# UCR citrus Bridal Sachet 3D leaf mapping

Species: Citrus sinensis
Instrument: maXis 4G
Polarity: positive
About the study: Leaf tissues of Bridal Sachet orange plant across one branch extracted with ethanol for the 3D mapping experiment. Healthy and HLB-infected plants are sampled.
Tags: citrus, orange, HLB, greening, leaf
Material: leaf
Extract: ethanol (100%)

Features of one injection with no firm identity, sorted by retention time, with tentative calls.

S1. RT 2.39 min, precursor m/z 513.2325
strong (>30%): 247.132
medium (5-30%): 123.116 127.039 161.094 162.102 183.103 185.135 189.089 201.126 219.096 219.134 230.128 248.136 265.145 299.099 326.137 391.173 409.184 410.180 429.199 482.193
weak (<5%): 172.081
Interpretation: Best ion formula, uncertain: C25H37O11+. Confidence 0.60.
Assigned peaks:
  123.116 C9H15+
  127.039 C6H7O3+
  161.094 C11H13O+
  183.103 C10H15O3+
  189.089 C12H13O2+
  201.126 C14H17O+
  247.132 C15H19O3+
  391.173 C21H27O7+
  409.184 C21H29O8+

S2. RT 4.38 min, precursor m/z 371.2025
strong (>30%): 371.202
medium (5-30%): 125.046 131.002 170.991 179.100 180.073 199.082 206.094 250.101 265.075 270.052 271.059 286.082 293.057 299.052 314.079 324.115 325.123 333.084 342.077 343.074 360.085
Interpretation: No confident formula. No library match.

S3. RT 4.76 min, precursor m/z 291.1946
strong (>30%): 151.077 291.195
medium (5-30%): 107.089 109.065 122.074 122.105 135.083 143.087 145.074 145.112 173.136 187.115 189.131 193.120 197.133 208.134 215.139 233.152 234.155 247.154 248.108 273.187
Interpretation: No confident formula. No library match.

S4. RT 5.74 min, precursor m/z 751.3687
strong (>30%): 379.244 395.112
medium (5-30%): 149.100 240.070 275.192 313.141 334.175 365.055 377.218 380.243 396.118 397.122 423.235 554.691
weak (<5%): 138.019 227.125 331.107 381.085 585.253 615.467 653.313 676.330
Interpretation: No confident formula. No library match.
